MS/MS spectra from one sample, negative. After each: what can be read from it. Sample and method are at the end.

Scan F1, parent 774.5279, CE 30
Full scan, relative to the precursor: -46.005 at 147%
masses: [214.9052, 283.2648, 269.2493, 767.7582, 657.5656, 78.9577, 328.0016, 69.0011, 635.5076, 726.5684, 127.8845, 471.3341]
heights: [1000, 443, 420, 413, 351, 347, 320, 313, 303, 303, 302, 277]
Composition C41H77NO10P-; not identified further. Another ion of the same compound would help confirm this. Eluted at 12.5 min.

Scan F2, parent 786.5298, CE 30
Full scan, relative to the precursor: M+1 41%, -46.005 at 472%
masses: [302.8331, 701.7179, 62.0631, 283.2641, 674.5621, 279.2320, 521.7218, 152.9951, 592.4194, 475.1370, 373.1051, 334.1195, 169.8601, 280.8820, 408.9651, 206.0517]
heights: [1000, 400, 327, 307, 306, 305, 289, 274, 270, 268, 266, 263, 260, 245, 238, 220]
Tentative composition C42H77NO10P-. This scan alone may not settle the call. Some main peaks are unassigned, so the spectrum may be mixed. Eluted at 12.4 min.

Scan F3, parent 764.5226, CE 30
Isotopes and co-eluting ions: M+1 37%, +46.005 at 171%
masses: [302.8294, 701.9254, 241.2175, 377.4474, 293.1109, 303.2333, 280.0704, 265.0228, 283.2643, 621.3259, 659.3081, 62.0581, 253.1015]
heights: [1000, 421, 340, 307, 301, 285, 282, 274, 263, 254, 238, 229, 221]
Tentative composition C43H75NO8P-. Another ion of the same compound would help confirm this. Some main peaks are unassigned, so the spectrum may be mixed. Eluted at 12.4 min.

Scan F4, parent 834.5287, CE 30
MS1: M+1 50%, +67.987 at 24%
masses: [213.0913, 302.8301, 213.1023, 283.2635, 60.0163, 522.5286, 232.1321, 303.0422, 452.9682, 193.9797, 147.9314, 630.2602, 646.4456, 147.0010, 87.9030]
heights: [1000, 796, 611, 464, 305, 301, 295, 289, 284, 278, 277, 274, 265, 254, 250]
Tentative composition C46H77NO10P-. Eluted at 12.4 min.

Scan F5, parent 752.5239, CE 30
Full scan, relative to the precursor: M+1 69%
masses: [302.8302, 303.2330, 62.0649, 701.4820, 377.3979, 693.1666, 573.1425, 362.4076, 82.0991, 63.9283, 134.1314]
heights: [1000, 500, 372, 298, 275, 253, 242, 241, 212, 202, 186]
Tentative composition C42H75NO8P-. Some main peaks are unassigned, so the spectrum may be mixed. Eluted at 12.4 min.

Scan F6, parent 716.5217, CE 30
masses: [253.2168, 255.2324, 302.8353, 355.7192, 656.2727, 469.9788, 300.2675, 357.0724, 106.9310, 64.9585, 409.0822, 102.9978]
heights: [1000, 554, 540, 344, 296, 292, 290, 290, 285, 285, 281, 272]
Tentative composition C39H75NO8P-. This scan alone may not settle the call. Some main peaks are unassigned, so the spectrum may be mixed. Eluted at 12.3 min.

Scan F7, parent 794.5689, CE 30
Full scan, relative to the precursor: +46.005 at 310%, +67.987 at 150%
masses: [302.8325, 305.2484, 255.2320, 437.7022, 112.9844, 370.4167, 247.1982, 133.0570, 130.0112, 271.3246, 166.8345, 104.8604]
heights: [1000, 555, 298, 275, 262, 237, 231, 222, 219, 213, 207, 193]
Tentative composition C45H81NO8P-. Another ion of the same compound would help confirm this. Some main peaks are unassigned, so the spectrum may be mixed. Eluted at 12.3 min.

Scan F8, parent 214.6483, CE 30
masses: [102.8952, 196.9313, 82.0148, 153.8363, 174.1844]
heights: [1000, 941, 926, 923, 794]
Likely inorganic or metal-containing ion. Eluted at 12.3 min.

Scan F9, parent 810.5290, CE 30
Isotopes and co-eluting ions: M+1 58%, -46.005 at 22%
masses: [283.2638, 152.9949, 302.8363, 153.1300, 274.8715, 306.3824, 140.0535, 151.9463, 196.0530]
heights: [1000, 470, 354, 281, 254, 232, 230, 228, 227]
Tentative composition C44H77NO10P-. Class: Glycerophospholipids. Eluted at 12.4 min.
Peak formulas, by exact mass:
  283.2638 C18H35O2-
  152.9949 C3H6O5P-

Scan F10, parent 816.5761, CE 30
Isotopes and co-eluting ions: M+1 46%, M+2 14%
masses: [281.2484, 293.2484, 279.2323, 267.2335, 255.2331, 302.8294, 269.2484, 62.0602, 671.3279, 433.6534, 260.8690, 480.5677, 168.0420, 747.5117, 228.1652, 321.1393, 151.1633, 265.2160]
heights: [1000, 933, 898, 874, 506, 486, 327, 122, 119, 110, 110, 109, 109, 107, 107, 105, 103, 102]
Tentative composition C44H83NO10P-. Eluted at 12.5 min.
Peak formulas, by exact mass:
  293.2484 C19H33O2-
  281.2484 C18H33O2-
  279.2323 C18H31O2-
  269.2484 C17H33O2-
  267.2335 C17H31O2-
  265.2160 C17H29O2-
  255.2331 C16H31O2-
  168.0420 C4H11NO4P-
  62.0602 C2H8NO-

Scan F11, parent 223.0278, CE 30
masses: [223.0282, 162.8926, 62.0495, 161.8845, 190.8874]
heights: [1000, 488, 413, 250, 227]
Likely inorganic or metal-containing ion. Eluted at 12.4 min.

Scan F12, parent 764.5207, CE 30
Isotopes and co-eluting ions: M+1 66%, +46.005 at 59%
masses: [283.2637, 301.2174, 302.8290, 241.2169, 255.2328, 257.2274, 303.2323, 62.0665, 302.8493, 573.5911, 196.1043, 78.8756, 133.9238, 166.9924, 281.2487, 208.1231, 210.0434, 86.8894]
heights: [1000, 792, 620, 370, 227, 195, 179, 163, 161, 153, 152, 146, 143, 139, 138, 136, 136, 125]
Tentative composition C43H75NO8P-. This scan alone may not settle the call. Eluted at 12.2 min.
Peak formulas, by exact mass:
  303.2323 C20H31O2-
  301.2174 C20H29O2-
  283.2637 C18H35O2-
  281.2487 C18H33O2-
  257.2274 C19H29-
  255.2328 C16H31O2-
  241.2169 C15H29O2-

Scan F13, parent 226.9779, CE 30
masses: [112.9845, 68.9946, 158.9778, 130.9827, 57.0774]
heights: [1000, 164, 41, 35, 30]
Tentative composition C4HF6O4-. This scan alone may not settle the call. Eluted at 12.2 min.
Peak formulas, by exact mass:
  112.9845 C2F3O2-

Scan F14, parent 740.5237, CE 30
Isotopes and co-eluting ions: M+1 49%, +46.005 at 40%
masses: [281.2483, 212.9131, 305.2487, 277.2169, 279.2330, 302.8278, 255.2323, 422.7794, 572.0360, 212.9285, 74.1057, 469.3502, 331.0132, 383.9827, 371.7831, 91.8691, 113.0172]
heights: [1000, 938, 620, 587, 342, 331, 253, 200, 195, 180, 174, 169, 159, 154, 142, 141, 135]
C41H75NO8P-; most likely C41H76NO8P as [M-H]-. No structure assigned. Eluted at 12.4 min.

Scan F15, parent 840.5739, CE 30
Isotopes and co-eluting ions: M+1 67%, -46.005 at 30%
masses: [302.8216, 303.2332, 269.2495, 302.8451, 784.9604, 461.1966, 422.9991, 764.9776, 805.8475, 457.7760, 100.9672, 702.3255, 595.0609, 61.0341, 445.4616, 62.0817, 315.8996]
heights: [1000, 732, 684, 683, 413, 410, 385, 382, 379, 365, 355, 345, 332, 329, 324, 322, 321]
Tentative composition C46H83NO10P-. This scan alone may not settle the call. Some main peaks are unassigned, so the spectrum may be mixed. Eluted at 12.3 min.

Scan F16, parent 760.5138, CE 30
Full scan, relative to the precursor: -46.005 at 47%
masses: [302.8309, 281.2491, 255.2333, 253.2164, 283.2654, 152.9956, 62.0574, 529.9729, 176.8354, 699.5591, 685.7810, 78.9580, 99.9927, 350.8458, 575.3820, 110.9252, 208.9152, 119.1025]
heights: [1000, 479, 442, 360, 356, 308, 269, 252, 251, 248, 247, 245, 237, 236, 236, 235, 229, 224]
Tentative composition C40H75NO10P-. Some main peaks are unassigned, so the spectrum may be mixed. Eluted at 12.3 min.

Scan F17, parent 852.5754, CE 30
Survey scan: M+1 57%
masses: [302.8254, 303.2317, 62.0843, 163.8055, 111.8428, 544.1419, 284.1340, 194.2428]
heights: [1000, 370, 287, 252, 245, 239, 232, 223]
Tentative composition C47H83NO10P-. Some main peaks are unassigned, so the spectrum may be mixed. Eluted at 12.4 min.

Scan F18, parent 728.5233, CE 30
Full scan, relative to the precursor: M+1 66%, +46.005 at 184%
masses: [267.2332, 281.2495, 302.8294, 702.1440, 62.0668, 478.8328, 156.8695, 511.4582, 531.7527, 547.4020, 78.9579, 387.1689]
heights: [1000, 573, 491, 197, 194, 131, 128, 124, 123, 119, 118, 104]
C40H75NO8P-; most likely C40H76NO8P as [M-H]-. No structure assigned. Eluted at 12.3 min.

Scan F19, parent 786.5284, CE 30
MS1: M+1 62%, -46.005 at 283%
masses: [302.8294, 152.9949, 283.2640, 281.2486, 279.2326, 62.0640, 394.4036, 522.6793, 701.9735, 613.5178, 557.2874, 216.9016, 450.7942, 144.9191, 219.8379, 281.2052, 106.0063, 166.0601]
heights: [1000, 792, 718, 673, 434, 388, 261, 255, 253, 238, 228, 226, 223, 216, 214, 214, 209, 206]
Tentative composition C42H77NO10P-. Eluted at 12.3 min.

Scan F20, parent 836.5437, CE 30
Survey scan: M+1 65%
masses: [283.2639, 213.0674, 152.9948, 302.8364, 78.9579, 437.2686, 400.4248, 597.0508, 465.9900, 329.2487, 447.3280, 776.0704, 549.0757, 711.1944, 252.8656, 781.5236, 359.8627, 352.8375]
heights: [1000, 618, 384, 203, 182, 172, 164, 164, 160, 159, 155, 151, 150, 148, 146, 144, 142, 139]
Probably PS 40:5, C46H80NO10P, as [M-H]-. Eluted at 12.4 min.
Peak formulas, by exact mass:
  781.5236 C43H76NO9P-•
  437.2686 C28H37O4-
  329.2487 C22H33O2-
  283.2639 C18H35O2-
  213.0674 C10H14O3P-
  152.9948 C3H6O5P-

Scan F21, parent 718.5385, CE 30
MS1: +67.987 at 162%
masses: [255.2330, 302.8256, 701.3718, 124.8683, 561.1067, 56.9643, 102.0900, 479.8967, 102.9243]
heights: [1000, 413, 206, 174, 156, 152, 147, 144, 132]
Tentative composition C39H77NO8P-. Some main peaks are unassigned, so the spectrum may be mixed. Eluted at 12.4 min.

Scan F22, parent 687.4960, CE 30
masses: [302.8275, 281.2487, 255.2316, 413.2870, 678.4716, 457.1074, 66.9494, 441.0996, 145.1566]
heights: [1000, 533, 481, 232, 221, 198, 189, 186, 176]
Composition C38H72O8P-; not identified further. This scan alone may not settle the call. Some main peaks are unassigned, so the spectrum may be mixed. Eluted at 12.3 min.

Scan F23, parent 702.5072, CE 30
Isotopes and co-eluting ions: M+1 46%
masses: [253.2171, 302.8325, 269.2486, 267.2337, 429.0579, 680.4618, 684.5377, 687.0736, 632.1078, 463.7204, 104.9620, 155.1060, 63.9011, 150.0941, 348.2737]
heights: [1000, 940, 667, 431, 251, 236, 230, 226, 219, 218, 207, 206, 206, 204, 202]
C38H73NO8P-; most likely C38H74NO8P as [M-H]-. No structure assigned. Some main peaks are unassigned, so the spectrum may be mixed. Eluted at 12.3 min.

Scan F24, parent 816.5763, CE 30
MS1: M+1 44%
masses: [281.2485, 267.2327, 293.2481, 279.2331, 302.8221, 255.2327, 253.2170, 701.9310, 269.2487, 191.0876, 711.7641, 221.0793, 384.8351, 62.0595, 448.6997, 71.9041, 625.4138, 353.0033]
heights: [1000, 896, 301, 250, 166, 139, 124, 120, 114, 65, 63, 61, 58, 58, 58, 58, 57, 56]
Tentative composition C44H83NO10P-. Eluted at 12.3 min.
Peak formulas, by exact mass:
  293.2481 C19H33O2-
  281.2485 C18H33O2-
  279.2331 C18H31O2-
  269.2487 C17H33O2-
  267.2327 C17H31O2-
  255.2327 C16H31O2-
  253.2170 C16H29O2-

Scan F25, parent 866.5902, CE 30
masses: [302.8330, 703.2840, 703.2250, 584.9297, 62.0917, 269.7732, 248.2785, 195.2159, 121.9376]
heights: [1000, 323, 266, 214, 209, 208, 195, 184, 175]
Tentative composition C48H85NO10P-. This scan alone may not settle the call. Some main peaks are unassigned, so the spectrum may be mixed. Eluted at 12.3 min.

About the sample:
Instrument: Thermo Q Exactive HF-X Orbitrap
Run details: method: data-dependent MS2, negative mode; run type: pooled QC; chromatography: Reversed phase; Thermo Accucore C30 (150 x 2.1mm,2.6um); material: Hep3B Cells
Title: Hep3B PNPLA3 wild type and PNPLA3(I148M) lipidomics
